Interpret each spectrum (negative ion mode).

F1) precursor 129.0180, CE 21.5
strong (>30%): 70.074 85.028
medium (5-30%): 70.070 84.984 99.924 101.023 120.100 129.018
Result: Likely inorganic or metal-containing ion. A better scan would help confirm this. Estimated probability 0.78. The spectrum may be mixed. tR 935 s.

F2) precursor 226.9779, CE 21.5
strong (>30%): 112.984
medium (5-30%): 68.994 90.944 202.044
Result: Likely inorganic or metal-containing ion. Estimated probability 0.65. tR 942 s.

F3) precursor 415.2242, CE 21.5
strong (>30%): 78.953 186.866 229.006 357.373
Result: Best ion formula, uncertain: C23H31N2O5-. This ion alone may not settle the call. Some main peaks are unassigned, so the spectrum may be mixed. tR 942 s.

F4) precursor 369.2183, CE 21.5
strong (>30%): 70.375 233.166 [C14H21N2O- (C8H8O2 lost)] 295.182 [C19H23N2O- (C3H6O2 lost)]
medium (5-30%): 68.128 69.341 70.822 74.194 92.433 100.810 206.786
Result: Best ion formula, uncertain: C22H29N2O3-. A better scan would help confirm this. Estimated probability 0.82. tR 935 s.

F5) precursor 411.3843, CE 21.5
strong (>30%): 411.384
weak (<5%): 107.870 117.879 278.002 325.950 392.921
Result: Best ion formula, uncertain: C26H51O3-. A better scan would help confirm this. tR 936 s.

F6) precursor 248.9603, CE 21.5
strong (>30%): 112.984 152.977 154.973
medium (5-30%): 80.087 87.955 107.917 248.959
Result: Likely inorganic or metal-containing ion. Estimated probability 0.80. tR 936 s.

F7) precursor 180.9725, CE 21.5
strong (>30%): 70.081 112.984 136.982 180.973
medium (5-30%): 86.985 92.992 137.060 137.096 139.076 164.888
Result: Likely inorganic or metal-containing ion. Estimated probability 0.80. tR 936 s.

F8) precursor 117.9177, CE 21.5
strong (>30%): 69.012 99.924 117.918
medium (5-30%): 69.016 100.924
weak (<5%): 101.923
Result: Likely inorganic or metal-containing ion. Estimated probability 0.80. The spectrum may be mixed. tR 940 s.

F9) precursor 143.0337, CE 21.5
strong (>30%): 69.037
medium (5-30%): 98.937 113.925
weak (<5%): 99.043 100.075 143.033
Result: Likely inorganic or metal-containing ion. A better scan would help confirm this. Estimated probability 0.78. The spectrum may be mixed. tR 932 s.

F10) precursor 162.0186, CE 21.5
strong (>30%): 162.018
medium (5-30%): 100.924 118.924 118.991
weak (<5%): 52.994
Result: Likely inorganic or metal-containing ion. A better scan would help confirm this. Estimated probability 0.78. tR 941 s.

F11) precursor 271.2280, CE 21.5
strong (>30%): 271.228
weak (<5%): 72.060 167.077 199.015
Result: Best ion formula, uncertain: C16H31O3-. tR 941 s.

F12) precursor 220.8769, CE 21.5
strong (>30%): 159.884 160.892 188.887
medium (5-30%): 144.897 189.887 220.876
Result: Likely inorganic or metal-containing ion. Estimated probability 0.80. tR 939 s.

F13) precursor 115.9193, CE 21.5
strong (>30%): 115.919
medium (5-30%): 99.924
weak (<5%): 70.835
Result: Likely inorganic or metal-containing ion. A better scan would help confirm this. Estimated probability 0.78. tR 942 s.

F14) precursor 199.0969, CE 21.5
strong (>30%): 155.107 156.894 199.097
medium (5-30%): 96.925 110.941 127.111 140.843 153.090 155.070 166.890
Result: Mass differences fit CO2 to 155.107, CH2O2 to 153.090. No confident formula. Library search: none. The spectrum may be mixed. tR 931 s.

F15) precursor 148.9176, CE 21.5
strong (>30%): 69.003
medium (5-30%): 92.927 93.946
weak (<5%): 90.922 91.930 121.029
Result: Likely inorganic or metal-containing ion. A better scan would help confirm this. Estimated probability 0.78. The spectrum may be mixed. tR 932 s.

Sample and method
Sample origin: Solanum lycopersicum
Mass spectrometer: Thermo Q Exactive Plus Orbitrap
Sample metadata: material: roots; method: C30 reversed phase, negative mode; extract: isopropanol/chloroform/methanol lipid extraction; strain: Moneymaker; treatment: hypoxia (48 h waterlogging); chromatography: Reversed phase; Thermo Accucore C30 (150 x 2.1mm,2.6um)
Dataset: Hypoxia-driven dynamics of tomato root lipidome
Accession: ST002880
